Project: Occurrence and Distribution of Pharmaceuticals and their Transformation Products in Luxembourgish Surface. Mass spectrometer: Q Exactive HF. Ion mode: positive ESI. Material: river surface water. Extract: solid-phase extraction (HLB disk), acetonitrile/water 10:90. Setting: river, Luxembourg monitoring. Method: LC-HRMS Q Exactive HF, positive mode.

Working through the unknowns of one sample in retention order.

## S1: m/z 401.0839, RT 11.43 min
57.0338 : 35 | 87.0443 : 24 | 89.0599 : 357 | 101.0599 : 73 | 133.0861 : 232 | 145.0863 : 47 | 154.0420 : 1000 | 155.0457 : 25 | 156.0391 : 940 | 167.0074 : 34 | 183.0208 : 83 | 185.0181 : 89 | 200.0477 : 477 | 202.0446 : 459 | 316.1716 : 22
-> Small ions: 133.0861 C6H13O3+, 101.0599 C5H9O2+, 89.0599 C4H9O2+. No formula scored well. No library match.

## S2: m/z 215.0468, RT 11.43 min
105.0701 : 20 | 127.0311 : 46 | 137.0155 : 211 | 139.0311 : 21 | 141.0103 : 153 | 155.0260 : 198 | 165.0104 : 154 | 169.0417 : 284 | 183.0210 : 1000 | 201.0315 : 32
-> Mass differences fit CH4O to 183.0210, CH2O2 to 169.0417, C2H4O2 to 155.0260. Peaks explained: 183.0210 C9H8ClO2+, 169.0417 C9H10ClO+, 137.0155 C8H6Cl+. C10H12ClO3+; most likely C10H11ClO3 as [M+H]+. No structure assigned.
Candidates for C10H11ClO3 [M+H]+, with the chance of each: 0.29 3-(4-chlorophenyl)-2-methoxypropanoic acid, COC(Cc1ccc(Cl)cc1)C(=O)O; 0.03 2-(4-chlorophenyl)-3-methoxypropanoic acid, COCC(C(=O)O)c1ccc(Cl)cc1; 0.68 none of these

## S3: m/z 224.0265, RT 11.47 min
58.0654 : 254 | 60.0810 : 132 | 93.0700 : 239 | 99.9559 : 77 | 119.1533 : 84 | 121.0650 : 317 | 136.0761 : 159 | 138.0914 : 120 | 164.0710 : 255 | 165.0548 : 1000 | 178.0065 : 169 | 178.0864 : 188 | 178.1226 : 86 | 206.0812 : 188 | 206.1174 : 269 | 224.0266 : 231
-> No formula scored well. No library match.

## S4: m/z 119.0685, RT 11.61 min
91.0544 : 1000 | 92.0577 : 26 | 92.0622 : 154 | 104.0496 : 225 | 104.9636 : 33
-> Tentative composition C8H8N+. The selected precursor is its M+1 isotope peak.

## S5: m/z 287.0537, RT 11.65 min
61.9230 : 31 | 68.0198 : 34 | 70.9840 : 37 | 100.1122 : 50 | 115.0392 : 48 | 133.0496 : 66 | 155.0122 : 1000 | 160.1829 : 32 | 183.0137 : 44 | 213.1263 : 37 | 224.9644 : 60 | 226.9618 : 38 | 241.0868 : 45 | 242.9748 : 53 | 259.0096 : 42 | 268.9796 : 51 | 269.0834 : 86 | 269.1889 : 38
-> Mass differences fit C5H8O4 to 155.0122. Fragment formulas: 133.0496 C5H9O4+, 115.0392 C5H7O3+. Tentatively 6-Chloropurine riboside, OCC1OC(n2cnc3c(Cl)ncnc32)C(O)C1O (C10H11ClN4O4, [M+H]+).
Candidates for C10H11ClN4O4 [M+H]+, with the chance of each: 0.68 6-Chloropurine riboside, OCC1OC(n2cnc3c(Cl)ncnc32)C(O)C1O; 0.06 2-(2-chloropurin-9-yl)-5-(hydroxymethyl)oxolane-3,4-diol, OCC1OC(n2cnc3cnc(Cl)nc32)C(O)C1O; 0.26 none of these

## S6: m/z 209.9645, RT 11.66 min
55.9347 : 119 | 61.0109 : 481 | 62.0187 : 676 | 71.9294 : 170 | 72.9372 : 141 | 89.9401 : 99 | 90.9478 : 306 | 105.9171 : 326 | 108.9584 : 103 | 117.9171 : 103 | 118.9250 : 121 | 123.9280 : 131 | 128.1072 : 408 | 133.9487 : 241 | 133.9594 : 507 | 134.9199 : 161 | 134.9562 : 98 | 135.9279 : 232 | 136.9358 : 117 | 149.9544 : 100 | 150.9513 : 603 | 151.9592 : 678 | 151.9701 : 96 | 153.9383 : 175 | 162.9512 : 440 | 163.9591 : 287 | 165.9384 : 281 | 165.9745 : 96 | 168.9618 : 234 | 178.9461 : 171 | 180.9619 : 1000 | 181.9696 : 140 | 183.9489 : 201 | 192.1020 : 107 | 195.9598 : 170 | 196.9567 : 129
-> Likely inorganic or metal-containing ion.

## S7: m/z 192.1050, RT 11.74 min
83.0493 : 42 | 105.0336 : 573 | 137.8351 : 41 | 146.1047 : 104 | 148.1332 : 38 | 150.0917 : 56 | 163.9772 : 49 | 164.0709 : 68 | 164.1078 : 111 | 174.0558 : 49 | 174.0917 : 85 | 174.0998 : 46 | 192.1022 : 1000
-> Tentative formulas, best first: C8H18NO2S+, score 0.37. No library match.

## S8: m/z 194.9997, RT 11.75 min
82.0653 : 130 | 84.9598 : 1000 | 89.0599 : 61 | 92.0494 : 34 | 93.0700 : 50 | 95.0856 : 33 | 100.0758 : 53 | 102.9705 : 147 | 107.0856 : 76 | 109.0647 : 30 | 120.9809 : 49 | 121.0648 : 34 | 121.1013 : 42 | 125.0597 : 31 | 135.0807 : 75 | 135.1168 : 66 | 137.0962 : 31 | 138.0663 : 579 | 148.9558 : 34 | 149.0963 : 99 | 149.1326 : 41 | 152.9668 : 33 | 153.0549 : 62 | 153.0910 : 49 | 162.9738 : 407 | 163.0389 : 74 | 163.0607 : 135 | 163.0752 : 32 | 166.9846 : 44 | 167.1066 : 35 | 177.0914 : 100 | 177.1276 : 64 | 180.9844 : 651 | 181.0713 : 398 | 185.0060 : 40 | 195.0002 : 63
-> Likely inorganic or metal-containing ion.

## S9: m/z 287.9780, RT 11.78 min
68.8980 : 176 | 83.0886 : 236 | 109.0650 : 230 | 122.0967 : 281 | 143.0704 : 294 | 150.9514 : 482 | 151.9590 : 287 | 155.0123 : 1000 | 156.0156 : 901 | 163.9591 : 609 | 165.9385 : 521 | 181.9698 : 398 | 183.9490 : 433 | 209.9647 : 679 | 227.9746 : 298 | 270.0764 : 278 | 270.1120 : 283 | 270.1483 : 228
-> No formula scored well. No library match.

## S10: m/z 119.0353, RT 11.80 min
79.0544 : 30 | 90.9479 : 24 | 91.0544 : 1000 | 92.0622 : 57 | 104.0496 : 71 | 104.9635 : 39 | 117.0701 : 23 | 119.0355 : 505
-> No formula scored well. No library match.

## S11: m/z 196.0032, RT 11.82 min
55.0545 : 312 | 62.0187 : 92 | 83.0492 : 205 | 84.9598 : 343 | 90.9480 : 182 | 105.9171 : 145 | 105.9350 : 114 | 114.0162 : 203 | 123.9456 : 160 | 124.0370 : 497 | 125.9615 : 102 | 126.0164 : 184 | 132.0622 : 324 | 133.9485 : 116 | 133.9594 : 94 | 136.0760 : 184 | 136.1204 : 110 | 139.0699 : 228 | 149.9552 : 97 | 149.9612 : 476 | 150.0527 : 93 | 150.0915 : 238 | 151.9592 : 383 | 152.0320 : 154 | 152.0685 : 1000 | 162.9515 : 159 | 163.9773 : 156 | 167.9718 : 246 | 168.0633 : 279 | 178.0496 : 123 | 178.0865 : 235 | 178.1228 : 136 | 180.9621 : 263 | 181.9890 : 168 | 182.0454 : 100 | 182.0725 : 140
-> Likely inorganic or metal-containing ion.

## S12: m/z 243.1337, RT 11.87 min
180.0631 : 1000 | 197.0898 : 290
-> Tentative composition C11H19N2O4+. The call may need more than this one scan. Some main peaks are unassigned, so the spectrum may be mixed.

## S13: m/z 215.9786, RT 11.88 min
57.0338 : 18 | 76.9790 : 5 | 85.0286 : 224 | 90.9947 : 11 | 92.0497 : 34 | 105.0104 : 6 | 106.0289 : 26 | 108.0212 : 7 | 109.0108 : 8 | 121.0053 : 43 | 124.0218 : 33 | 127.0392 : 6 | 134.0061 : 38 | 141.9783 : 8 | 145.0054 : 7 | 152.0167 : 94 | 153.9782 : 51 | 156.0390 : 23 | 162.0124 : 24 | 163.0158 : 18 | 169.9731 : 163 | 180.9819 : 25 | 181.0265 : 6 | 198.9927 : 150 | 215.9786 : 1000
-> Mass differences fit CH2O2 to 169.9731. Tentatively 2-Benzothiazolesulfonic acid, O=S(=O)(O)c1nc2ccccc2s1 (C7H5NO3S2, [M+H]+).
Candidates for C7H5NO3S2 [M+H]+, with the chance of each: 0.52 2-Benzothiazolesulfonic acid, O=S(=O)(O)c1nc2ccccc2s1; 0.48 none of these

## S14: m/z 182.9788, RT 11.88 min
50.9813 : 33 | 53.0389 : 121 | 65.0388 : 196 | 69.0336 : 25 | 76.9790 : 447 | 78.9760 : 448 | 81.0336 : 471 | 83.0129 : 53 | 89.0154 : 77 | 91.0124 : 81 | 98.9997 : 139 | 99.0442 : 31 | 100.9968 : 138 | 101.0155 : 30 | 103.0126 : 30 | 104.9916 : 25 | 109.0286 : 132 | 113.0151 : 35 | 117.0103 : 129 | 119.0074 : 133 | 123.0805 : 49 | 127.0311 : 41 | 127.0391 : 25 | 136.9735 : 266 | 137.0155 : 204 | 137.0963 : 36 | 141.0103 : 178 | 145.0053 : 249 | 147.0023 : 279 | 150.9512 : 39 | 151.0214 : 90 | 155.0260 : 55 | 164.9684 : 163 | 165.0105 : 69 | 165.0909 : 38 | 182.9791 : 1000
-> Mass differences fit H2O to 164.9684, HCl to 147.0023, CH2O2 to 136.9735. Tentative composition C6H7Cl2O2+. The selected precursor is its M+2 isotope peak.

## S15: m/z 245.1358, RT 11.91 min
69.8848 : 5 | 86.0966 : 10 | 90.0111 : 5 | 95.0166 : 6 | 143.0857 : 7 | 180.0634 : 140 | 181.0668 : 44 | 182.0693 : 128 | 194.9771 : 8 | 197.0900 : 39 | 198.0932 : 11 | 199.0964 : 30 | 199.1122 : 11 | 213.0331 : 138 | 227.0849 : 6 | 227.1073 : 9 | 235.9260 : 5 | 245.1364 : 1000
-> Small ions: 143.0857 C11H11+, 86.0966 C5H12N+. No formula scored well. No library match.

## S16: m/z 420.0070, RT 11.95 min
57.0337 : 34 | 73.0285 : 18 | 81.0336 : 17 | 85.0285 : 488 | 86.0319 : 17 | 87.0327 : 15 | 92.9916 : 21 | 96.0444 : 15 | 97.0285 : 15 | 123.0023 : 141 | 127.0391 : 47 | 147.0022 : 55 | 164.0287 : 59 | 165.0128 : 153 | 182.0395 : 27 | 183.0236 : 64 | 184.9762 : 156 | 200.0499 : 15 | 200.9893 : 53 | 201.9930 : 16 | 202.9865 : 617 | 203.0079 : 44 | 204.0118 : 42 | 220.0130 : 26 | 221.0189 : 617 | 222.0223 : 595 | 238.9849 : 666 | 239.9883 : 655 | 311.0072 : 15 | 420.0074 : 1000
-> Likely Sucralose, OCC1OC(OC2(CCl)OC(CCl)C(O)C2O)C(O)C(O)C1Cl or a close isomer (C12H19Cl3O8, [M+Na]+). The selected precursor is its M+1 isotope peak.
